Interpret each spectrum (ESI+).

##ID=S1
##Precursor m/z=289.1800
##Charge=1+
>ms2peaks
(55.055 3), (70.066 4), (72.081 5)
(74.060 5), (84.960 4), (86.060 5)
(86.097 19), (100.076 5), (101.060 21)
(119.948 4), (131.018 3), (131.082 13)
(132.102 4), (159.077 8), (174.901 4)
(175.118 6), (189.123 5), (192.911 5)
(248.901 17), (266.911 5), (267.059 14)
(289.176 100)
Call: By mass alone: 101.060 C5H9O2+, 100.076 C5H10NO+, 86.097 C5H12N+, 86.060 C4H8NO+, 74.060 C3H8NO+, 72.081 C4H10N+, 70.066 C4H8N+, 55.055 C4H7+. Formula: undetermined. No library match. It comes off at 0.7 min.

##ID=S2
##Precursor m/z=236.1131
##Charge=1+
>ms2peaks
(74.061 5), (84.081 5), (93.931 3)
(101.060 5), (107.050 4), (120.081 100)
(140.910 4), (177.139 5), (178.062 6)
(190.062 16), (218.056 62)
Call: Ion formula probably C9H18NO6+. A better scan would help confirm this. It comes off at 0.6 min.
Possible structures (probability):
- 0.10 Methyl 2-acetamido-2-deoxy-glucopyranoside, COC1OC(CO)C(O)C(O)C1NC(C)=O as [M+H]+
- 0.04 5-(3-carboxypropanoyloxy)pentanoic acid, O=C(O)CCCCOC(=O)CCC(=O)O as [M+NH4]+
- 0.86 other
Annotated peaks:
- 74.061 C3H8NO+
- 84.081 C5H10N+
- 101.060 C5H9O2+
- 120.081 C8H10N+

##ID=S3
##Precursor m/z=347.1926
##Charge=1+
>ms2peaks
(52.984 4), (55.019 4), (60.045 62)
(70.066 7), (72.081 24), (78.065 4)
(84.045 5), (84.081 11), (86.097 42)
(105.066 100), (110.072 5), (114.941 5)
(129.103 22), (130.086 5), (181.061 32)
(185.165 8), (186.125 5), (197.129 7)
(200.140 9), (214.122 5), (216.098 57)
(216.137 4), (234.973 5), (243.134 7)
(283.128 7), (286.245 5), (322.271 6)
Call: C14H27N4O6+; most likely C14H26N4O6 as [M+H]+. No structure assigned. Class: Carboxylic acids and derivatives. It comes off at 0.6 min.
Possible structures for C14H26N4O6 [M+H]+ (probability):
- 0.27 Ser-Gln-Leu, CC(C)CC(NC(=O)C(CCC(N)=O)NC(=O)C(N)CO)C(=O)O
- 0.08 Ser-Gln-Ile, CCC(C)C(NC(=O)C(CCC(N)=O)NC(=O)C(N)CO)C(=O)O
- 0.65 other
Annotated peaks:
- 60.045 C2H6NO+
- 70.066 C4H8N+
- 72.081 C4H10N+
- 84.045 C4H6NO+
- 84.081 C5H10N+
- 86.097 C5H12N+
- 105.066 C3H9N2O2+
- 110.072 C5H8N3+
- 129.103 C6H13N2O+
- 130.086 C6H12NO2+
- 181.061 C8H9N2O3+
- 185.165 C10H21N2O+
- 186.125 C8H16N3O2+
- 197.129 C10H17N2O2+
- 200.140 C9H18N3O2+
- 216.098 C8H14N3O4+
- 243.134 C11H19N2O4+
- 283.128 C13H19N2O5+ (CH8N2O lost)

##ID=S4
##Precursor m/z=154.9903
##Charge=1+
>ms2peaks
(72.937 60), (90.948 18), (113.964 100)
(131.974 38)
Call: Likely inorganic or metal-containing ion. It comes off at 0.6 min.

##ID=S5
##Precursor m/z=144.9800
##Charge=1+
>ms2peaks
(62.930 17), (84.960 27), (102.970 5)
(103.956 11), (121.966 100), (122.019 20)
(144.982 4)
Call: Likely inorganic or metal-containing ion. It comes off at 0.6 min.

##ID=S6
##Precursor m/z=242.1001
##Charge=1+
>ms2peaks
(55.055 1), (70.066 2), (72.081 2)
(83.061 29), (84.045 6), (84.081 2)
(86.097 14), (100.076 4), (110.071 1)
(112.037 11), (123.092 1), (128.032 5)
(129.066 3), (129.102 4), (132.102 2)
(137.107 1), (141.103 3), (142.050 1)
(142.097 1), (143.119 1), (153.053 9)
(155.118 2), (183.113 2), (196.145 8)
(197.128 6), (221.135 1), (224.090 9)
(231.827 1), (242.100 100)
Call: [M+Na]+ of C9H17NO5, probably pantothenic acid, CC(C)(CO)C(O)C(=O)NCCC(=O)O. It comes off at 0.5 min.
Possible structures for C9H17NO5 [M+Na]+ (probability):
- 0.85 pantothenic acid, CC(C)(CO)C(O)C(=O)NCCC(=O)O
- 0.15 other
Annotated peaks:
- 55.055 C4H7+
- 70.066 C4H8N+
- 72.081 C4H10N+
- 84.045 C4H6NO+
- 84.081 C5H10N+
- 86.097 C5H12N+
- 100.076 C5H10NO+
- 112.037 C3H7NNaO2+
- 128.032 C3H7NNaO3+
- 132.102 C6H14NO2+
- 153.053 C6H10NaO3+ (C3H7NO2 lost)
- 224.090 C9H15NNaO4+ (H2O lost)
- 242.100 C9H17NNaO5+ (precursor)

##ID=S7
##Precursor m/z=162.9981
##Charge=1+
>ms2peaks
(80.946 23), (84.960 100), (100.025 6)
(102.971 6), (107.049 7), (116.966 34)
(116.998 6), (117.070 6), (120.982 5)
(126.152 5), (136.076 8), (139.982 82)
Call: Likely inorganic or metal-containing ion. It comes off at 0.7 min.

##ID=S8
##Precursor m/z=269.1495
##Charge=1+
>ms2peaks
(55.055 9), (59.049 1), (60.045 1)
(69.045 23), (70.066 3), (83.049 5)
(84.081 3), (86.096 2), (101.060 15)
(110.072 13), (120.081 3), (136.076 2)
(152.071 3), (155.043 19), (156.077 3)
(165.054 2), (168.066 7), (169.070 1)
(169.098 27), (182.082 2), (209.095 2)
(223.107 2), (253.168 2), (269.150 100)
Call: Ion formula probably C13H21N2O4+. Another ion of the same compound would help confirm this. It comes off at 0.5 min.
Annotated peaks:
- 55.055 C4H7+
- 59.049 C3H7O+
- 60.045 C2H6NO+
- 69.045 C3H5N2+
- 70.066 C4H8N+
- 83.049 C5H7O+
- 84.081 C5H10N+
- 86.096 C5H12N+
- 101.060 C5H9O2+
- 120.081 C8H10N+
- 136.076 C8H10NO+
- 152.071 C8H10NO2+
- 165.054 C9H9O3+
- 168.066 C8H10NO3+
- 169.098 C8H13N2O2+
- 182.082 C9H12NO3+ (C4H9NO lost)
- 223.107 C11H15N2O3+ (C2H6O lost)
- 269.150 C13H21N2O4+ (precursor)

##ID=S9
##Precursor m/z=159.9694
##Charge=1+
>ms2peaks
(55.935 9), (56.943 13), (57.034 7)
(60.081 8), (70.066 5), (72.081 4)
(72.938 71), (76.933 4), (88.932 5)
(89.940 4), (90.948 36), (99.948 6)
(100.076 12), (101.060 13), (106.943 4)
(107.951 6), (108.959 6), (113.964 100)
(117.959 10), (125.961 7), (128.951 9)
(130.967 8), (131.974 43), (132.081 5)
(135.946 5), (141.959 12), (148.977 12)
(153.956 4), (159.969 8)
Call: Likely inorganic or metal-containing ion. It comes off at 0.6 min.

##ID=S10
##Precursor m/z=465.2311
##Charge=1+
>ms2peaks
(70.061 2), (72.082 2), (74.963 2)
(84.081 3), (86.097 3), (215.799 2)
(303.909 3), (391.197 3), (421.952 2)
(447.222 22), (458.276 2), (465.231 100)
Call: Losses from the precursor: H2O to 447.222. By mass alone: 86.097 C5H12N+, 84.081 C5H10N+. Formula: undetermined. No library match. It comes off at 0.5 min.

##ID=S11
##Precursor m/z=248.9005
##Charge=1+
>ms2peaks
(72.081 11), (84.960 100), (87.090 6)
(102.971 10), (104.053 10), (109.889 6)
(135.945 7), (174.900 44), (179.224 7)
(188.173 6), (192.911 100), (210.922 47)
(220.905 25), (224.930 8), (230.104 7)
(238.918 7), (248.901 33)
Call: Likely inorganic or metal-containing ion. It comes off at 0.7 min.

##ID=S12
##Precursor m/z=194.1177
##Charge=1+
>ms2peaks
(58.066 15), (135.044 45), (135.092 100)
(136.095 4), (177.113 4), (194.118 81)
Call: Ion formula probably C11H16NO2+. It comes off at 0.7 min.

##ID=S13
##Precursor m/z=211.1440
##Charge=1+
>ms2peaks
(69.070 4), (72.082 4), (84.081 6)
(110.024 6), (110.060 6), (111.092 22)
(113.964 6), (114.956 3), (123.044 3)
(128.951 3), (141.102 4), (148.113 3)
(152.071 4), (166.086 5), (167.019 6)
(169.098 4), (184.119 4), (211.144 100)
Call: C11H19N2O2+; most likely C11H18N2O2 as [M+H]+. No structure assigned. It comes off at 0.7 min.
Annotated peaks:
- 69.070 C5H9+
- 72.082 C4H10N+
- 84.081 C5H10N+
- 110.024 C5H4NO2+
- 110.060 C6H8NO+
- 111.092 C6H11N2+
- 123.044 C7H7O2+ (C4H12N2 lost)
- 141.102 C7H13N2O+ (C4H6O lost)
- 152.071 C8H10NO2+ (C3H9N lost)
- 166.086 C9H12NO2+ (C2H7N lost)
- 169.098 C8H13N2O2+ (C3H6 lost)
- 211.144 C11H19N2O2+ (precursor)

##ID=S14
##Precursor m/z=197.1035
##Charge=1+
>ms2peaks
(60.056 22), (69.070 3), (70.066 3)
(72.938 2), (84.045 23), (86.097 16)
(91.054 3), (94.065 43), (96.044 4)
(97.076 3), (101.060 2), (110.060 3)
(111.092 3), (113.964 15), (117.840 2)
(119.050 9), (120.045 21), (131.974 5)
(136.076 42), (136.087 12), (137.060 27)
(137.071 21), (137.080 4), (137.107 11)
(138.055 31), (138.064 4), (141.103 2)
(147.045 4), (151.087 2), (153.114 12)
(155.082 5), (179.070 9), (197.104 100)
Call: Ion formula probably C8H13N4O2+. It comes off at 0.6 min.
Annotated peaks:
- 69.070 C5H9+
- 70.066 C4H8N+
- 84.045 C4H6NO+
- 86.097 C5H12N+
- 94.065 C6H8N+
- 96.044 C5H6NO+
- 97.076 C5H9N2+
- 101.060 C5H9O2+ (C3H4N4 lost)
- 110.060 C6H8NO+ (C2H5N3O lost)
- 111.092 C6H11N2+ (C2H2N2O2 lost)
- 120.045 C7H6NO+ (CH7N3O lost)
- 136.087 C7H10N3+ (CH3NO2 lost)
- 137.071 C7H9N2O+ (CH4N2O lost)
- 138.055 C7H8NO2+ (CH5N3 lost)
- 141.103 C7H13N2O+ (CN2O lost)
- 153.114 C7H13N4+ (CO2 lost)
- 155.082 C7H11N2O2+ (CH2N2 lost)
- 179.070 C8H9N3O2+•
- 197.104 C8H13N4O2+ (precursor)

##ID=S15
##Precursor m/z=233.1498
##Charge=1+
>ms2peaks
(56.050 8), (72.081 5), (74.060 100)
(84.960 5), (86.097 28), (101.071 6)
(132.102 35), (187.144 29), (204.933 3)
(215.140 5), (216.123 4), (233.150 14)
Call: C10H21N2O4+; most likely C10H20N2O4 as [M+H]+. No structure assigned. Class: Carboxylic acids and derivatives. It comes off at 0.5 min.
Possible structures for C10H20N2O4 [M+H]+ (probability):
- 0.30 Threonylleucine, CC(C)CC(NC(=O)C(N)C(C)O)C(=O)O
- 0.10 Thr-Ile, CCC(C)C(NC(=O)C(N)C(C)O)C(=O)O
- 0.60 other
Annotated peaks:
- 56.050 C3H6N+
- 72.081 C4H10N+
- 74.060 C3H8NO+
- 86.097 C5H12N+
- 101.071 C4H9N2O+
- 132.102 C6H14NO2+
- 187.144 C9H19N2O2+ (CH2O2 lost)
- 215.140 C10H19N2O3+ (H2O lost)
- 216.123 C10H18NO4+ (NH3 lost)
- 233.150 C10H21N2O4+ (precursor)

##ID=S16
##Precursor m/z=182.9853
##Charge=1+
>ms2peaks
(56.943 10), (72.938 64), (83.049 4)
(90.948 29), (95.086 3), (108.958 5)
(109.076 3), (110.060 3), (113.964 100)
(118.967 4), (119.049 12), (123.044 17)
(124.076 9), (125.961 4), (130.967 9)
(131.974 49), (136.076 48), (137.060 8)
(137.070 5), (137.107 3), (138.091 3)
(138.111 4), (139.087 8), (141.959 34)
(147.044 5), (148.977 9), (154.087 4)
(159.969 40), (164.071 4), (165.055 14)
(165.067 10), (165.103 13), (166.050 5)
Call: Reads as iron adduct ion (FeC5H7N2O2+). It comes off at 0.6 min.

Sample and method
Source: Rattus norvegicus
Mass spectrometer: Q Exactive
Preparation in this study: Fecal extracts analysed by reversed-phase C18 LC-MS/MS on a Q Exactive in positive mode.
Treatment: control diet
Setting: chronic disruption of rhythms
Material: feces
Project: ONR Primary - Rat - fecal
